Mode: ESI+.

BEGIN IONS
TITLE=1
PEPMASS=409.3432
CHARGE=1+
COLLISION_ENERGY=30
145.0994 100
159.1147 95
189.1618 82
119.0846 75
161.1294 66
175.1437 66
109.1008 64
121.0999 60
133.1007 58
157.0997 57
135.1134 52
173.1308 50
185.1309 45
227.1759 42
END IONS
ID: The ion is C29H45O+. tR 569 s.

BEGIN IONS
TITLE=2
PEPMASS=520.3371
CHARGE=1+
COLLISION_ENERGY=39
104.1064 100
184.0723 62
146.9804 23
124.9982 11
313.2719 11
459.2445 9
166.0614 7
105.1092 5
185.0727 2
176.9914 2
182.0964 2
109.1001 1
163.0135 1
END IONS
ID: Likely formula C26H50NO7P ([M+H]+, ion C26H51NO7P+). tR 560 s.
Peak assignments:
104.1064 = C5H14NO+
124.9982 = C2H6O4P+
166.0614 = C5H13NO3P+
184.0723 = C5H15NO4P+
313.2719 = C19H37O3+

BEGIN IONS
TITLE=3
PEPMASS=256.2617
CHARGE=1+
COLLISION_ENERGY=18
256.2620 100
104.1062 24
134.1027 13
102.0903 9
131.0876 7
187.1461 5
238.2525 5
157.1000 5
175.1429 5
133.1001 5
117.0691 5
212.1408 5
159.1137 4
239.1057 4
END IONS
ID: Best ion formula, uncertain: C16H34NO+. May be an in-source fragment. tR 553 s.

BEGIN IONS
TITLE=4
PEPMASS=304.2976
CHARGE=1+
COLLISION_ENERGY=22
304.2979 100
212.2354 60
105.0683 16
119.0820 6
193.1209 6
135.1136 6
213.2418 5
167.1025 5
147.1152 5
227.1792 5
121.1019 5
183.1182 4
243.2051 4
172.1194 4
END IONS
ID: [M]+ of C21H38N; a weak lead is Benzododecinium, CCCCCCCCCCCC[N+](C)(C)Cc1ccccc1 or something close to it. tR 547 s.
Peak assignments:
105.0683 = C8H9+
147.1152 = C11H15+
212.2354 = C14H30N+ loss of C7H8
304.2979 = C21H38N+ (precursor)
Chance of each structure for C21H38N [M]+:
Benzododecinium, CCCCCCCCCCCC[N+](C)(C)Cc1ccccc1 (0.61)
none of these (0.39)

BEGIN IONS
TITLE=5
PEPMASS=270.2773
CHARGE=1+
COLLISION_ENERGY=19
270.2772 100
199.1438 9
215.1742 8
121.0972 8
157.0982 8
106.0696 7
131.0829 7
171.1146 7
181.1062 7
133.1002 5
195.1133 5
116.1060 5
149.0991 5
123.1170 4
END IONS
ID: Best ion formula, uncertain: C17H36NO+. A better scan would help confirm this. tR 566 s.

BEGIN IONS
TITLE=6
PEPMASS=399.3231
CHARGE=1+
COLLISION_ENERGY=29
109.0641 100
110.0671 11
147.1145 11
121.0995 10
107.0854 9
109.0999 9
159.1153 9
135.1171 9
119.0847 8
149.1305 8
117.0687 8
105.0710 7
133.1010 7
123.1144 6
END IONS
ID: Likely formula C27H42O2 ([M+H]+, ion C27H43O2+). Likely class: Steroids and steroid derivatives. tR 566 s.
Peak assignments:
107.0854 = C8H11+
109.0641 = C7H9O+
109.0999 = C8H13+
117.0687 = C9H9+
119.0847 = C9H11+
121.0995 = C9H13+
133.1010 = C10H13+
149.1305 = C11H17+
159.1153 = C12H15+
Chance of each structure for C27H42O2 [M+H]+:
CC(C)CCC(=O)C(C)C1CCC2C3CCC4=CC(=O)CCC4(C)C3CCC12C (0.08)
3-oxocholest-4-en-26-al, CC(C=O)CCCC(C)C1CCC2C3CCC4=CC(=O)CCC4(C)C3CCC12C (0.04)
none of these (0.88)

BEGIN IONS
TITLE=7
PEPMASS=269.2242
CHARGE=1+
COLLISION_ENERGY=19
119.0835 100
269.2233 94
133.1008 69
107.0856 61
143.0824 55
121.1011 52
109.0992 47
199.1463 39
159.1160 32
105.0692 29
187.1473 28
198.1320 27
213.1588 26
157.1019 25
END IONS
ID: By mass alone: 159.1160 C12H15+, 133.1008 C10H13+, 121.1011 C9H13+, 107.0856 C8H11+, 105.0692 C8H9+. tR 547 s.

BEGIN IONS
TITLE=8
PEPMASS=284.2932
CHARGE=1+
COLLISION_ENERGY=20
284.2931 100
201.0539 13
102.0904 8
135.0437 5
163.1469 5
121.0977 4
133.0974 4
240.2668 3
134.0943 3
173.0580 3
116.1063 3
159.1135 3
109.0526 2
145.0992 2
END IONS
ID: Best ion formula, uncertain: C18H38NO+. tR 567 s.

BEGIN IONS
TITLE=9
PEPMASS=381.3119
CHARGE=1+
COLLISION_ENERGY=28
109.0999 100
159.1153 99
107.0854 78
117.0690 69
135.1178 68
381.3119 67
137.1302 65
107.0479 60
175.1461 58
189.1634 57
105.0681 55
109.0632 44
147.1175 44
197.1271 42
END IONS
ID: The ion is C27H41O+. Another ion of the same compound would help confirm this. tR 557 s.

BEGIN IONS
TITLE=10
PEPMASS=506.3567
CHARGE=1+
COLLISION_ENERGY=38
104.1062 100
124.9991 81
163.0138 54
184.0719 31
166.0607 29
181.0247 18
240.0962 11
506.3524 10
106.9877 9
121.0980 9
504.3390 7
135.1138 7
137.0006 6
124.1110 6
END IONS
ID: Tentatively the lipid LPC O-18:2 (C26H52NO6P, [M+H]+). tR 557 s.
Peak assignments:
104.1062 = C5H14NO+
106.9877 = C2H4O3P+
124.1110 = C8H14N+
124.9991 = C2H6O4P+
163.0138 = C5H8O4P+
166.0607 = C5H13NO3P+
181.0247 = C5H10O5P+
184.0719 = C5H15NO4P+
506.3524 = C26H53NO6P+ (precursor)

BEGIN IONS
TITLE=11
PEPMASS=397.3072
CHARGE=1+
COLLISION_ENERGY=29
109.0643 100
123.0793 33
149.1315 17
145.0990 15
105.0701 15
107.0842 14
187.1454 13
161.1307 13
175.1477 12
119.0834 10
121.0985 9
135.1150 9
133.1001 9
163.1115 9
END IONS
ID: Best ion formula, uncertain: C27H41O2+. tR 557 s.
Peak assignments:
105.0701 = C8H9+
107.0842 = C8H11+
109.0643 = C7H9O+
123.0793 = C8H11O+
133.1001 = C10H13+
135.1150 = C10H15+
149.1315 = C11H17+
161.1307 = C12H17+
163.1115 = C11H15O+
175.1477 = C13H19+

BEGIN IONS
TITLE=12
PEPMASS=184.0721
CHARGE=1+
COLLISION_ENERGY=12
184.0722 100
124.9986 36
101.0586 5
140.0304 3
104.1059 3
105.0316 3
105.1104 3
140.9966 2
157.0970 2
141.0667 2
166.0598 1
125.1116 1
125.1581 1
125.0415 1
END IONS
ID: The ion is C5H15NO4P+. A better scan would help confirm this. tR 563 s.
Peak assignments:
104.1059 = C5H14NO+ loss of HPO3
124.9986 = C2H6O4P+ loss of C3H9N
141.0667 = C4H14O3P+ loss of HNCO
184.0722 = C5H15NO4P+ (precursor)

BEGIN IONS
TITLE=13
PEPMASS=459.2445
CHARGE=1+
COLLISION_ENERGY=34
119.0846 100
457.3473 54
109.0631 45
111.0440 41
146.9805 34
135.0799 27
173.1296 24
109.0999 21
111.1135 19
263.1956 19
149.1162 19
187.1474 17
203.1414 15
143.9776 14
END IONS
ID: By mass alone: 149.1162 C7H17O3+, 135.0799 C9H11O+, 119.0846 C9H11+, 111.0440 C6H7O2+, 109.0999 C8H13+. tR 558 s.

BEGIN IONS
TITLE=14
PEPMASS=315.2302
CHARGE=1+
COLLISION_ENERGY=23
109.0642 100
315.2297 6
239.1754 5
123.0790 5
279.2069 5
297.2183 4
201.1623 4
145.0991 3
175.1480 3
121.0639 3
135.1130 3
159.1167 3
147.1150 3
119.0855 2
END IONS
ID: [M+H]+ of C21H30O2; best candidate, uncertain: progesterone, CC(=O)C1CCC2C3CCC4=CC(=O)CCC4(C)C3CCC12C. Likely class: Steroids and steroid derivatives. tR 560 s.
Peak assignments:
109.0642 = C7H9O+
123.0790 = C8H11O+
201.1623 = C15H21+
297.2183 = C21H29O+ loss of H2O
315.2297 = C21H31O2+ (precursor)
Chance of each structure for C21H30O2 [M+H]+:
progesterone, CC(=O)C1CCC2C3CCC4=CC(=O)CCC4(C)C3CCC12C (0.58)
C=C1CCC(O)CC1=CC=C1CCCC2(C)C(C(C)=O)CCC12 (0.08)
CC(=O)C1CCC2C1CCC1(C)C2CCC2=CC(=O)CCC21C (0.07)
CC(C)C12CCC3C(CCC4=CC(=O)CCC43C)C1CCC2=O (0.04)
none of these (0.23)

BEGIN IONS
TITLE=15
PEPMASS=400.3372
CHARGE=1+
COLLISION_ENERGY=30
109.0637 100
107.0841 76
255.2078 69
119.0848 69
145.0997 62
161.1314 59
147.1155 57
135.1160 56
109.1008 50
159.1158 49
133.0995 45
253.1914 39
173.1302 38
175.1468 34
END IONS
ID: Best ion formula, uncertain: C23H46NO4+. A better scan would help confirm this. tR 553 s.
Peak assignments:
107.0841 = C8H11+
109.0637 = C7H9O+
109.1008 = C8H13+
119.0848 = C9H11+
133.0995 = C10H13+
135.1160 = C10H15+
145.0997 = C11H13+
147.1155 = C11H15+
159.1158 = C12H15+
161.1314 = C12H17+
175.1468 = C13H19+

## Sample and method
Organism: Homo sapiens
Mass spectrometer: Agilent 6550 QTOF
Method: RPLC positive mode
Material: follicular fluid
Sample: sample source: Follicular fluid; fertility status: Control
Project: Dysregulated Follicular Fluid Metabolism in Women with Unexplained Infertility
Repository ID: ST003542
